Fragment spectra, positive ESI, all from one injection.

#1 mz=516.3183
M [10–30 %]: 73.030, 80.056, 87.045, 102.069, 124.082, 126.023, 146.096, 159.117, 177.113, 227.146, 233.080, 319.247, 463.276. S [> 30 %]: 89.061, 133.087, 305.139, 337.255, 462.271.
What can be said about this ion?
Ion formula probably C26H46NO9+. A better scan would help confirm this. RT = 4.0 min.
Peak formulas, by exact mass: 73.030: C3H5O2+ | 87.045: C4H7O2+ | 89.061: C4H9O2+ | 133.087: C6H13O3+ | 146.096: C10H12N+ | 159.117: C12H15+ | 177.113: C8H17O4+ | 227.146: C16H19O+ | 233.080: C13H13O4+ | 337.255: C24H33O+ loss of C2H13NO8 | 462.271: C22H40NO9+ loss of C4H6

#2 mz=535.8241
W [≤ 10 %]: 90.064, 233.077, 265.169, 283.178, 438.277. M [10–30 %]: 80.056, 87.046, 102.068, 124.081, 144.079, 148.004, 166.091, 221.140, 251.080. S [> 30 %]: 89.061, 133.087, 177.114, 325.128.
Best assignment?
Small ions: 89.061 C4H9O2+, 87.046 C4H7O2+. Commonly read as 89.061 (polyethylene glycol unit), though other structures fit. RT = 4.0 min

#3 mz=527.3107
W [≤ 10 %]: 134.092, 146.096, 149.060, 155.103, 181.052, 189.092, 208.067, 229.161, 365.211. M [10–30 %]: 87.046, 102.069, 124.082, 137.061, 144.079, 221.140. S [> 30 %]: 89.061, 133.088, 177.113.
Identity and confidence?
Ion formula probably C24H47O12+. RT = 4.0 min.
Peak formulas, by exact mass: 87.046: C4H7O2+ | 89.061: C4H9O2+ | 133.088: C6H13O3+ | 137.061: C8H9O2+ | 149.060: C9H9O2+ | 177.113: C8H17O4+ | 181.052: C9H9O4+ | 189.092: C12H13O2+ | 221.140: C10H21O5+ | 229.161: C16H21O+

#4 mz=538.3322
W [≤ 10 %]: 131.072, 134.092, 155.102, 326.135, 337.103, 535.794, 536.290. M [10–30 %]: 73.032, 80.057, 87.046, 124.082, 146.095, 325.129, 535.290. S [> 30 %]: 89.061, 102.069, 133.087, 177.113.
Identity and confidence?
Small ions: 89.061 C4H9O2+, 87.046 C4H7O2+. Commonly read as 89.061 (polyethylene glycol unit), though other structures fit. RT = 4.0 min

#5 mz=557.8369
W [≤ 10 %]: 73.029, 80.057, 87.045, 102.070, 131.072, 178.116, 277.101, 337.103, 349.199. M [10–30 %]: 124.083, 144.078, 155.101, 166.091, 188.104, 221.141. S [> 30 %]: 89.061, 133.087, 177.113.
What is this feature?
Small ions: 89.061 C4H9O2+, 87.045 C4H7O2+, 73.029 C3H5O2+. Commonly read as 89.061 (polyethylene glycol unit), though other structures fit. RT = 4.0 min

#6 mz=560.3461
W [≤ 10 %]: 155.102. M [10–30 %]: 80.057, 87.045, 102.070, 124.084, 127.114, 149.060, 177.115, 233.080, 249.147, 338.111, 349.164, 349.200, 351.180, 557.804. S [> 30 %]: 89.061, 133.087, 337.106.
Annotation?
Small ions: 89.061 C4H9O2+, 87.045 C4H7O2+. Commonly read as 89.061 (polyethylene glycol unit), though other structures fit. RT = 4.1 min

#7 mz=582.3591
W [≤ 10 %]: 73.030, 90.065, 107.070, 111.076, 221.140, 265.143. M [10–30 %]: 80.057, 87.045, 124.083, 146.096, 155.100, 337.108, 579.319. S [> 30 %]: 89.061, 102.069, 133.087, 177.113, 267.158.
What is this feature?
Ion formula probably C38H48NO4+. Another ion of the same compound would help confirm this. RT = 4.1 min.
Peak formulas, by exact mass: 73.030: C3H5O2+ | 87.045: C4H7O2+ | 107.070: C4H11O3+ | 146.096: C10H12N+ | 265.143: C15H21O4+ | 267.158: C15H23O4+

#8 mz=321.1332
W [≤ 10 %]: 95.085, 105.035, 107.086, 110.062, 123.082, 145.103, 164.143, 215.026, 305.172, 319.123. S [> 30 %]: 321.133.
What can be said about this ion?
Ion formula probably C17H21O6+. A better scan would help confirm this. RT = 4.1 min.
Peak formulas, by exact mass: 95.085: C7H11+ | 105.035: C7H5O+ | 107.086: C8H11+ | 123.082: C8H11O+ loss of C9H10O5 | 145.103: C11H13+ loss of C6H8O6 | 321.133: precursor

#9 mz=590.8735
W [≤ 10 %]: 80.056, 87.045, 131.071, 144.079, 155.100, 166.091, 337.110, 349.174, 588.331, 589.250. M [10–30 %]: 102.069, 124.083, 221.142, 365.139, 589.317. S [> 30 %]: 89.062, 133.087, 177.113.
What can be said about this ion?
Small ions: 89.062 C4H9O2+, 87.045 C4H7O2+. Commonly read as 89.062 (polyethylene glycol unit), though other structures fit. RT = 4.1 min

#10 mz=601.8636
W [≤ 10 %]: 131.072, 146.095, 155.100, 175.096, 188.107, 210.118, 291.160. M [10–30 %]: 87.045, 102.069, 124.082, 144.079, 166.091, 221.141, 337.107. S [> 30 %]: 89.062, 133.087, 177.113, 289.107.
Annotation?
Small ions: 89.062 C4H9O2+, 87.045 C4H7O2+. Commonly read as 89.062 (polyethylene glycol unit), though other structures fit. RT = 4.1 min

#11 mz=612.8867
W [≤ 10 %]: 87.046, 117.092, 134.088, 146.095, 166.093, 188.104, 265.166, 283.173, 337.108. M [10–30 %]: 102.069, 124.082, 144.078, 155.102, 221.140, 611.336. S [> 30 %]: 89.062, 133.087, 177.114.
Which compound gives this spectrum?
Small ions: 89.062 C4H9O2+, 87.046 C4H7O2+. Commonly read as 89.062 (polyethylene glycol unit), though other structures fit. RT = 4.1 min

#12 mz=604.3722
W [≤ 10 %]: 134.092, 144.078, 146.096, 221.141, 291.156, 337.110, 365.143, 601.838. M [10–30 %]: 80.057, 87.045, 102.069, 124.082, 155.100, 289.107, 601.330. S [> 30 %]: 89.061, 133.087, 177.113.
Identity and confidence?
Small ions: 89.061 C4H9O2+, 87.045 C4H7O2+. Commonly read as 89.061 (polyethylene glycol unit), though other structures fit. RT = 4.1 min

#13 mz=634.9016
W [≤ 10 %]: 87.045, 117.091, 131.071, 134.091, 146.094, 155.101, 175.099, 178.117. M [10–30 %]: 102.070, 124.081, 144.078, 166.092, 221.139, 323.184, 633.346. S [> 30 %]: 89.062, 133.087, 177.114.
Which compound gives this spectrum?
Small ions: 89.062 C4H9O2+, 87.045 C4H7O2+. Commonly read as 89.062 (polyethylene glycol unit), though other structures fit. RT = 4.1 min

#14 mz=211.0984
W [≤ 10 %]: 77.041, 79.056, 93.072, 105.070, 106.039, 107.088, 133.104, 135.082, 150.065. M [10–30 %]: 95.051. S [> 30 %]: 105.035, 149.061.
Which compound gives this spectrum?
[M+H]+ of C11H14O4, probably 2-(2-Hydroxyethoxy)ethyl benzoate, O=C(OCCOCCO)c1ccccc1. RT = 4.2 min.
Possible structures for C11H14O4 [M+H]+ (probability): 0.75 2-(2-Hydroxyethoxy)ethyl benzoate, O=C(OCCOCCO)c1ccccc1 | 0.25 none of these
Peak formulas, by exact mass: 77.041: C6H5+ phenyl | 95.051: C6H7O+ loss of C5H8O3 | 105.035: C7H5O+ benzoyl | 149.061: C9H9O2+ (*CCOC(=O)c1ccccc1)

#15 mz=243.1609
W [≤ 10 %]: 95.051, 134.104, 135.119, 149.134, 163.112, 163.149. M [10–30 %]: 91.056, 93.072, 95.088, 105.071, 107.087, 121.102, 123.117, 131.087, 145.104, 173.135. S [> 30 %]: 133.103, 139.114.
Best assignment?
Ion formula probably C13H23O4+. RT = 4.2 min.
Peak formulas, by exact mass: 91.056: C7H7+ loss of C6H16O4 | 93.072: C7H9+ loss of C6H14O4 | 95.051: C6H7O+ loss of C7H16O3 | 95.088: C7H11+ loss of C6H12O4 | 105.071: C8H9+ loss of C5H14O4 | 107.087: C8H11+ loss of C5H12O4 | 121.102: C9H13+ loss of C4H10O4 | 123.117: C9H15+ loss of C4H8O4 | 131.087: C10H11+ loss of C3H12O4 | 133.103: C10H13+ loss of C3H10O4 | 135.119: C10H15+ loss of C3H8O4 | 139.114: C9H15O+ loss of C4H8O3 | 149.134: C11H17+ loss of C2H6O4 | 163.112: C11H15O+ loss of C2H8O3 | 163.149: C12H19+ loss of CH4O4

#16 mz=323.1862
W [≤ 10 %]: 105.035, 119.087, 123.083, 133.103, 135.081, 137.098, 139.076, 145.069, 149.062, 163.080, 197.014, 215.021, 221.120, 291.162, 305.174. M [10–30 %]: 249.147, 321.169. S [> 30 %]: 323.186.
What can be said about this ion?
Ion formula probably C18H27O5+. A better scan would help confirm this. RT = 4.2 min.
Peak formulas, by exact mass: 105.035: C7H5O+ | 119.087: C9H11+ | 133.103: C10H13+ loss of C8H14O5 | 135.081: C9H11O+ loss of C9H16O4 | 137.098: C9H13O+ loss of C9H14O4 | 139.076: C8H11O2+ loss of C10H16O3 | 149.062: C9H9O2+ loss of C9H18O3 | 221.120: C13H17O3+ loss of C5H10O2 | 249.147: C15H21O3+ loss of C3H6O2 | 291.162: C17H23O4+ loss of CH4O | 305.174: C18H25O4+ loss of H2O | 323.186: precursor

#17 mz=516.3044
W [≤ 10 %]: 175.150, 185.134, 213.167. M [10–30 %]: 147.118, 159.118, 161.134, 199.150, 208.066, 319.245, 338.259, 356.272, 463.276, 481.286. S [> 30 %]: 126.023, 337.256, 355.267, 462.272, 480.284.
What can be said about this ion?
[M+H]+ of C26H45NO7S, probably taurohyocholic acid, CC(CCC(=O)NCCS(=O)(=O)O)C1CCC2C3C(O)C(O)C4CC(O)CCC4(C)C3CCC12C. RT = 4.3 min.
Possible structures for C26H45NO7S [M+H]+ (probability): 0.74 taurohyocholic acid, CC(CCC(=O)NCCS(=O)(=O)O)C1CCC2C3C(O)C(O)C4CC(O)CCC4(C)C3CCC12C | 0.26 none of these
Peak formulas, by exact mass: 126.023: C2H8NO3S+ | 147.118: C11H15+ | 159.118: C12H15+ | 161.134: C12H17+ | 185.134: C14H17+ | 208.066: C7H14NO4S+ (*C(C)CCC(=O)NCCS(=O)(=O)O) | 462.272: C26H40NO4S+ loss of 3 H2O | 480.284: C26H42NO5S+ loss of 2 H2O

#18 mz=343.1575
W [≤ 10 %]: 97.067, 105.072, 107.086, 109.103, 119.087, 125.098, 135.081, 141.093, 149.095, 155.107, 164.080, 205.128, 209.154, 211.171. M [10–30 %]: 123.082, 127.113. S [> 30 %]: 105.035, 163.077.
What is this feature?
Tentatively Di(propylene glycol) dibenzoate, CC(COCC(C)OC(=O)c1ccccc1)OC(=O)c1ccccc1 or a related isomer (C20H22O5, [M+H]+). A better scan would help confirm this. RT = 4.3 min.
Possible structures for C20H22O5 [M+H]+ (probability): 0.29 Di(propylene glycol) dibenzoate, CC(COCC(C)OC(=O)c1ccccc1)OC(=O)c1ccccc1 | 0.14 3-(3-benzoyloxypropoxy)propyl benzoate, O=C(OCCCOCCCOC(=O)c1ccccc1)c1ccccc1 | 0.11 2-(2-benzoyloxypropoxy)propyl benzoate, CC(COC(=O)c1ccccc1)OCC(C)OC(=O)c1ccccc1 | 0.05 2-(1-benzoyloxypropan-2-yloxy)propyl benzoate, CC(COC(=O)c1ccccc1)OC(C)COC(=O)c1ccccc1 | 0.41 none of these
Peak formulas, by exact mass: 97.067: C6H9O+ | 105.035: C7H5O+ | 105.072: C8H9+ | 107.086: C8H11+ | 109.103: C8H13+ | 119.087: C9H11+ | 123.082: C8H11O+ | 125.098: C8H13O+ | 127.113: C8H15O+ | 135.081: C9H11O+ | 141.093: C8H13O2+ | 149.095: C10H13O+ loss of C10H10O4 | 155.107: C9H15O2+ loss of C11H8O3 | 163.077: C10H11O2+ loss of C10H12O3

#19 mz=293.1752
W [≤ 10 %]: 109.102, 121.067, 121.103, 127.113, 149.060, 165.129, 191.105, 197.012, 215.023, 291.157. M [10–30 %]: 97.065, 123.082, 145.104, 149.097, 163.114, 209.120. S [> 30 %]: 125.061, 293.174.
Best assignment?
Ion formula probably C17H25O4+. A better scan would help confirm this. RT = 4.3 min.
Peak formulas, by exact mass: 97.065: C6H9O+ loss of C11H16O3 | 109.102: C8H13+ loss of C9H12O4 | 121.103: C9H13+ loss of C8H12O4 | 123.082: C8H11O+ loss of C9H14O3 | 125.061: C7H9O2+ loss of C10H16O2 | 127.113: C8H15O+ loss of C9H10O3 | 149.060: C9H9O2+ loss of C8H16O2 | 149.097: C10H13O+ loss of C7H12O3 | 165.129: C11H17O+ loss of C6H8O3 | 191.105: C12H15O2+ loss of C5H10O2 | 209.120: C12H17O3+ loss of C5H8O | 293.174: precursor

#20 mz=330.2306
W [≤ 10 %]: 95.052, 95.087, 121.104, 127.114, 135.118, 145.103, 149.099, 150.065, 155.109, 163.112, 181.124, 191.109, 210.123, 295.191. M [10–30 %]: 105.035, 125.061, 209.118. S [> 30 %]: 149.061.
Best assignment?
C17H32NO5+; most likely C17H28O5 as [M+NH4]+. No structure assigned. A better scan would help confirm this. RT = 4.4 min.
Peak formulas, by exact mass: 105.035: C7H5O+ | 125.061: C7H9O2+ | 127.114: C8H15O+ | 149.061: C9H9O2+ loss of C8H23NO3 | 163.112: C11H15O+ loss of C6H17NO4

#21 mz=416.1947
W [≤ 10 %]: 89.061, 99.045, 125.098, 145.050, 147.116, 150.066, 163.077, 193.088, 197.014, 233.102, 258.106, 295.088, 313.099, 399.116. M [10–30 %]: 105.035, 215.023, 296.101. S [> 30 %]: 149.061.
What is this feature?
Ion formula probably C19H30NO9+. RT = 4.5 min.
Peak formulas, by exact mass: 89.061: C4H9O2+ | 105.035: C7H5O+ | 149.061: C9H9O2+ | 193.088: C11H13O3+ | 296.101: C10H18NO9+ loss of C9H12

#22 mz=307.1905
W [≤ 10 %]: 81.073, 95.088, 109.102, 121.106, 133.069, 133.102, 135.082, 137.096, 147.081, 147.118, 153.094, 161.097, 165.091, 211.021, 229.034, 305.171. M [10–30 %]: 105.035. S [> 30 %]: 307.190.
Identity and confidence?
Ion formula probably C18H27O4+. A better scan would help confirm this. RT = 4.5 min.
Peak formulas, by exact mass: 105.035: C7H5O+ | 109.102: C8H13+ loss of C10H14O4 | 133.102: C10H13+ loss of C8H14O4 | 135.082: C9H11O+ loss of C9H16O3 | 137.096: C9H13O+ loss of C9H14O3 | 147.081: C10H11O+ loss of C8H16O3 | 147.118: C11H15+ loss of C7H12O4 | 161.097: C11H13O+ loss of C7H14O3 | 165.091: C10H13O2+ loss of C8H14O2 | 307.190: precursor

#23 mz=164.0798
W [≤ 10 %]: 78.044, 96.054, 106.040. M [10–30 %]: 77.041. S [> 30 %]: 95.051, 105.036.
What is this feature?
Ion formula probably C10H11O2+. What was isolated is the M+1 isotope of that ion. RT = 4.5 min

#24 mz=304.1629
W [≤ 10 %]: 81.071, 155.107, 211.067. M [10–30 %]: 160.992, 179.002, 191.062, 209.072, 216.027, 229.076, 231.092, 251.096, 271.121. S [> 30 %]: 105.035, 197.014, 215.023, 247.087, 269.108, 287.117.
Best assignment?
Small ions: 81.071 C6H9+. RT = 4.7 min

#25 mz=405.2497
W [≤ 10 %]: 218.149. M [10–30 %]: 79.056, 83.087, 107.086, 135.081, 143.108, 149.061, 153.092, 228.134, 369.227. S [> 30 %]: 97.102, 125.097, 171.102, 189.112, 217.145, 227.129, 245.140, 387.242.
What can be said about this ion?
Ion formula probably C20H37O8+. RT = 4.7 min.
Peak formulas, by exact mass: 79.056: C6H7+ | 83.087: C6H11+ | 97.102: C7H13+ | 107.086: C8H11+ | 125.097: C8H13O+ | 135.081: C9H11O+ | 143.108: C8H15O2+ | 149.061: C9H9O2+ | 153.092: C9H13O2+ | 171.102: C9H15O3+ | 189.112: C9H17O4+ | 217.145: C11H21O4+ loss of C9H16O4 | 227.129: C12H19O4+ loss of C8H18O4 | 245.140: C12H21O5+ loss of C8H16O3 | 369.227: C20H33O6+ loss of 2 H2O | 387.242: C20H35O7+ loss of H2O

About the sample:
Species: Homo sapiens
MS platform: maXis
Preparation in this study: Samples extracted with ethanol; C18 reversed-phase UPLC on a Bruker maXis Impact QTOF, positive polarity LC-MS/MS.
Material: feces
Method: C18 RP-UPLC maXis Impact positive mode
Clinical group: healthy late preterm infant
Repository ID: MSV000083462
